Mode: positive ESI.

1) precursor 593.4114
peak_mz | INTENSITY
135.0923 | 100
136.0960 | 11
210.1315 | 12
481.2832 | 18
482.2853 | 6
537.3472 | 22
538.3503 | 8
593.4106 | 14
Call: Neutral losses: C4H8 to 537.3472. By mass alone: 135.0923 C8H11N2+. Elutes at 7.6 min.

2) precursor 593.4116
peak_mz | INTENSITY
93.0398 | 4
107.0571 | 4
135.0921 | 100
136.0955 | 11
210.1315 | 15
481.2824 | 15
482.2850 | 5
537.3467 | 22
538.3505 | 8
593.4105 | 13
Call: Neutral losses: C4H8 to 537.3467. By mass alone: 135.0921 C8H11N2+. Elutes at 7.6 min.

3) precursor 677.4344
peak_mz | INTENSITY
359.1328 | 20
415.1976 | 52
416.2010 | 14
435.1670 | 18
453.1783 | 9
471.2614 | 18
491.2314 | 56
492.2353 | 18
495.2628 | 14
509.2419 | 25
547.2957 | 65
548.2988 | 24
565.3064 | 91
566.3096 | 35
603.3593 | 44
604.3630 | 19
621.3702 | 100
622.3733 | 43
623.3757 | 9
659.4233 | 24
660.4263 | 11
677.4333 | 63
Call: Neutral losses: H2O to 659.4233, C4H8 to 621.3702. Elutes at 7.2 min.

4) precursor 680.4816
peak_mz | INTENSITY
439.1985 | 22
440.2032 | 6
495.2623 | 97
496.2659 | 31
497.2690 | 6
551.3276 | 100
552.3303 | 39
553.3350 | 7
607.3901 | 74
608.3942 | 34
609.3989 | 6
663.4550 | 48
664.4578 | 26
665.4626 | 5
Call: Likely Tris(2,4-di-tert-butylphenyl)phosphate, CC(C)(C)c1ccc(OP(=O)(Oc2ccc(C(C)(C)C)cc2C(C)(C)C)Oc2ccc(C(C)(C)C)cc2C(C)(C)C)c(C(C)(C)C)c1 (C42H63O4P, [M+NH4]+). Elutes at 7.9 min.

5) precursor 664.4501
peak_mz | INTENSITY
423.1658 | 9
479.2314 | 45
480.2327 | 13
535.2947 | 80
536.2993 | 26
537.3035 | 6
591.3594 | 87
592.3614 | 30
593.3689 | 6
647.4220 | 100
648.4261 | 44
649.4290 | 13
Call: Neutral losses: NH3 to 647.4220. Candidate ion formulas, none certain: C43H58N3O3+, score 0.09. Elutes at 7.8 min.

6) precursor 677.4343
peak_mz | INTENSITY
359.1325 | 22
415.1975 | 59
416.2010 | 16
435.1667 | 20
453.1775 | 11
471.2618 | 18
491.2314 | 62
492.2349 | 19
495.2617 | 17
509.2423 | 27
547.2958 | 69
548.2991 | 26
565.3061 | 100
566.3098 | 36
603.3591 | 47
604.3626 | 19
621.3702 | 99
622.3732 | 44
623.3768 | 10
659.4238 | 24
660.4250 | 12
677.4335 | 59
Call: Neutral losses: H2O to 659.4238, C4H8 to 621.3702. Elutes at 7.1 min.

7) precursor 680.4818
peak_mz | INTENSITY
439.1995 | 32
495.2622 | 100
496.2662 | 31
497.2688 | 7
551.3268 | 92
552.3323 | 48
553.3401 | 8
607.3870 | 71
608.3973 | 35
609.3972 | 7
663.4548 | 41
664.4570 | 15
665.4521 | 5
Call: Best ion formula, uncertain: C42H67NO4P+. This scan alone may not settle the call. Elutes at 8.0 min.

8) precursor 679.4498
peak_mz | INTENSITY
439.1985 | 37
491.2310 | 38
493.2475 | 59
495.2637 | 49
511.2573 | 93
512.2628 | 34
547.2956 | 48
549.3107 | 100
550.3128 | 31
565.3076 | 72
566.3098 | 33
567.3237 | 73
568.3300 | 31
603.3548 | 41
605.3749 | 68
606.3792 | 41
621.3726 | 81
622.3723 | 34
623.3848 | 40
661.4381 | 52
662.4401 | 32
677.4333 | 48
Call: Neutral losses: H2O to 661.4381, C4H8 to 623.3848. Elutes at 7.1 min.

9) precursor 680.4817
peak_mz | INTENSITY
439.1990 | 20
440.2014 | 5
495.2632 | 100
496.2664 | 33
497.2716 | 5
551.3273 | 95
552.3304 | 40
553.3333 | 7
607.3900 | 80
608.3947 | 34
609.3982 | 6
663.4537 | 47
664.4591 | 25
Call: Best ion formula, uncertain: C42H67NO4P+. (p = 0.86). Elutes at 7.9 min.
Fragment ions: 664.4591 C42H65O4P+• | 663.4537 C42H64O4P+ | 607.3900 C38H56O4P+ | 551.3273 C34H48O4P+

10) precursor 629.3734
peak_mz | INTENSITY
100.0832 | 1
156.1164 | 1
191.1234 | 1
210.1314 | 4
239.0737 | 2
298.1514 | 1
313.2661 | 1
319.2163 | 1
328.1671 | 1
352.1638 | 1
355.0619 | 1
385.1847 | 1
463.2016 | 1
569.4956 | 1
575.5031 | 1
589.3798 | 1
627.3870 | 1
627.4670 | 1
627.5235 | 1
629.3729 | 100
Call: Best ion formula, uncertain: C38H55NaO4P+. This ion alone may not settle the call. Elutes at 7.3 min.

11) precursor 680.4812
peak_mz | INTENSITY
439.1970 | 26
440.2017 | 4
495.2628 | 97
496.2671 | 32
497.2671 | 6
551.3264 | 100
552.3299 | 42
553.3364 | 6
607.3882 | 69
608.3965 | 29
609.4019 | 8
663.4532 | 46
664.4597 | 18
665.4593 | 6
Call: Likely Tris(2,4-di-tert-butylphenyl)phosphate, CC(C)(C)c1ccc(OP(=O)(Oc2ccc(C(C)(C)C)cc2C(C)(C)C)Oc2ccc(C(C)(C)C)cc2C(C)(C)C)c(C(C)(C)C)c1 (C42H63O4P, [M+NH4]+). Elutes at 8.0 min.

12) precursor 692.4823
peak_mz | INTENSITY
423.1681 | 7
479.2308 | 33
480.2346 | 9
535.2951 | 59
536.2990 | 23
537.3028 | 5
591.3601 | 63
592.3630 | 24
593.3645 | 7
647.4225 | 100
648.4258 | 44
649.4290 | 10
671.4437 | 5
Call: Neutral losses: C2H7N to 647.4225. Candidate ion formulas, none certain: C43H67NO4P+, score 0.09. Elutes at 7.8 min.

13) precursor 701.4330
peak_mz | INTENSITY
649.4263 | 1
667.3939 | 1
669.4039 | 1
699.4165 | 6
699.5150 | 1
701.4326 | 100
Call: Candidate ion formulas, none certain: C46H57N2O4+, score 0.10. Elutes at 7.5 min.

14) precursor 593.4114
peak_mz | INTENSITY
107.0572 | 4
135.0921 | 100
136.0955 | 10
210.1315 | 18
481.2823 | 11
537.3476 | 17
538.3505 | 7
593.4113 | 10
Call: Neutral losses: C4H8 to 537.3476. By mass alone: 135.0921 C8H11N2+. Elutes at 7.7 min.

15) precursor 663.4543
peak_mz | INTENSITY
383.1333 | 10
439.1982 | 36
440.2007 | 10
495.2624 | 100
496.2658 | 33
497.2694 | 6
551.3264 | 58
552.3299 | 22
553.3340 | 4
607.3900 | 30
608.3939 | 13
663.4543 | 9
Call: Composition C42H64O4P+; not identified further. This scan alone may not settle the call. Elutes at 8.0 min.

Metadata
Source: Moorena bouillonii
Mass spectrometer: impact HD
Run details: latitude and longitude as deposited: 16.85 N, 112.35 E; shrimp association: shrimp; extract: dichloromethane-methanol (2:1); material: cyanobacterial biomass; setting: Paracel Islands
Title: Moorena bouillonii extracts
